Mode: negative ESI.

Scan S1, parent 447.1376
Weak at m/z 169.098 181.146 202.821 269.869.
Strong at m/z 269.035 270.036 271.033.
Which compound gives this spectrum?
Tentative formulas, best first: C16H23N4O11- (81% of fragment height). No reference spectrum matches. tR 6.3 min. Collision energy 30.

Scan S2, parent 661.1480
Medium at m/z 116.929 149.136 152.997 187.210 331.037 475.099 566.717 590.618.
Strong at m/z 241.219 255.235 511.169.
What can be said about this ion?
Tentative formulas, best first: C27H35O15P2- (64% of fragment height). The first would be C27H36O15P2 as [M-H]-. If C27H35O15P2-: main product ions: 331.037 C9H17O9P2-, 241.219 C15H29O2-, 152.997 C3H6O5P-. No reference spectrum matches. tR 6.3 min. Collision energy 30.

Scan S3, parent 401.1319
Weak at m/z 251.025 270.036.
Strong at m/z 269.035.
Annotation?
Tentative formulas, best first: C17H26N2O5PS- (100% of fragment height). The first would be C17H27N2O5PS as [M-H]-. If C17H26N2O5PS-: fragment formulas: 269.035 C10H10N2O5P-, 251.025 C10H8N2O4P-. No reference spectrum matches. tR 6.4 min. Collision energy 30.

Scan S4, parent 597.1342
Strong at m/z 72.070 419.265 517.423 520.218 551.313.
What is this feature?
The ion is C34H26ClO8-. Another ion of the same compound would help confirm this. Much of the strong signal is not assigned to this ion. tR 6.4 min. Collision energy 30.

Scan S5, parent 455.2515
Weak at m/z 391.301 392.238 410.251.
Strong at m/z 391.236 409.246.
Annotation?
Losses from the precursor: CH2O2 to 409.246, CH2O2 + H2O to 391.236. Tentative formulas, best first: C23H40N2O3PS- (84% of fragment height). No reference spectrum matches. tR 6.4 min. Collision energy 30.

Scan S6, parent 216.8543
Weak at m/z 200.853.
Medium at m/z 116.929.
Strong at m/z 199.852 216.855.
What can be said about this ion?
Likely inorganic or metal-containing ion. tR 6.4 min. Collision energy 30.

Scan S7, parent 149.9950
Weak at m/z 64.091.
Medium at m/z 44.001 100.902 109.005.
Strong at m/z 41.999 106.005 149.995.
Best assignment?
Likely formula C5HN3O3 ([M-H]-, ion C5N3O3-). tR 6.4 min. Collision energy 30.

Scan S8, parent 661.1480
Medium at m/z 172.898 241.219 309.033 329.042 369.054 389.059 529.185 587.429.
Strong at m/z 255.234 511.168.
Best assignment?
Tentative formulas, best first: C17H34N4O21P- (84% of fragment height). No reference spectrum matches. tR 6.4 min. Collision energy 30.

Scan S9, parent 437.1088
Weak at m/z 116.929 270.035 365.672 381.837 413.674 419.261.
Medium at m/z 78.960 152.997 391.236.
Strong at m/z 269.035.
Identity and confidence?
Tentative formulas, best first: C14H22N4O10P- (59% of fragment height). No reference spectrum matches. tR 6.4 min. Collision energy 30.

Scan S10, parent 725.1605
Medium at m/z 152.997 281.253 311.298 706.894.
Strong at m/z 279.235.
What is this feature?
Tentative composition C31H33O20-. A better scan would help confirm this. Much of the strong signal is not assigned to this ion. tR 6.4 min. Collision energy 30.

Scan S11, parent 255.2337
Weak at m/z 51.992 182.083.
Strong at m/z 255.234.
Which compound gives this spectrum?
The ion is C16H31O2-. A better scan would help confirm this. tR 6.4 min. Collision energy 30.

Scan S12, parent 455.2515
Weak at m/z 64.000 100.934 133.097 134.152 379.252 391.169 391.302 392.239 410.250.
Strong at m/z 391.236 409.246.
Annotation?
Losses from the precursor: CH2O2 to 409.246, CH2O2 + H2O to 391.236. No formula scored well. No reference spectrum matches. tR 6.5 min. Collision energy 30.

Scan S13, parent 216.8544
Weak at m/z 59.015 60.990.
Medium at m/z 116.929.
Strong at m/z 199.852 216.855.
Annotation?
Likely inorganic or metal-containing ion. tR 6.5 min. Collision energy 30.

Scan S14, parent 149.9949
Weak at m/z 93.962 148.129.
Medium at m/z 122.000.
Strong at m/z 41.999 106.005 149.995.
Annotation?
Likely formula C5HN3O3 ([M-H]-, ion C5N3O3-). tR 6.5 min. Collision energy 30.

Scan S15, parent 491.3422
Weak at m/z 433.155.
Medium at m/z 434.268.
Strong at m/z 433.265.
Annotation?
Tentative formulas, best first: C27H47N4O2S- (59% of fragment height). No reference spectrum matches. The spectrum may be mixed. tR 6.5 min. Collision energy 30.

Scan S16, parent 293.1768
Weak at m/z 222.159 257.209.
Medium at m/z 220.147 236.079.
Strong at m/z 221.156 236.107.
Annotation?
[M-H]- of C17H26O4; a weak lead is CC(C)(C)C1=CC(O)(CCC(=O)O)C=C(C(C)(C)C)C1=O or something close to it. tR 6.5 min. Collision energy 30.
Peaks:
  220.147 C14H20O2-•
  221.156 C14H21O2- (loss of C3H4O2)
  236.107 C13H16O4-•
Structure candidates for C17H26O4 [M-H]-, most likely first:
  CC(C)(C)C1=CC(O)(CCC(=O)O)C=C(C(C)(C)C)C1=O: 0.40
  2-(3,5-ditert-butyl-4-hydroxyphenoxy)propanoic acid, CC(Oc1cc(C(C)(C)C)c(O)c(C(C)(C)C)c1)C(=O)O: 0.10
  something else: 0.50

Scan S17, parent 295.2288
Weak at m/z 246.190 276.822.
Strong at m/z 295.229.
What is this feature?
The ion is C18H31O3-. A better scan would help confirm this. tR 6.5 min. Collision energy 30.

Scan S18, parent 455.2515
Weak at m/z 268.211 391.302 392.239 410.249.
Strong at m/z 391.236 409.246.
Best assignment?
Losses from the precursor: CH2O2 to 409.246, CH2O2 + H2O to 391.236. No formula scored well. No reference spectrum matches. tR 6.5 min. Collision energy 30.

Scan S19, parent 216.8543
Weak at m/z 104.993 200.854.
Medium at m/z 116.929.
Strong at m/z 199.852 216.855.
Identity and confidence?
Likely inorganic or metal-containing ion. tR 6.5 min. Collision energy 30.

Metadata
Instrument: Thermo Orbitrap Exploris 120
Sample: method: negative ion mode; group: thermophile; material: sterilized milk culture; treatment: thermophilic isolate inoculated, 55 C for 48 hours; strain: isolate DR1; chromatography: Reversed phase; ACQUITY UPLC HSS T3 (150 x 2.1mm,1.8um)
Dataset: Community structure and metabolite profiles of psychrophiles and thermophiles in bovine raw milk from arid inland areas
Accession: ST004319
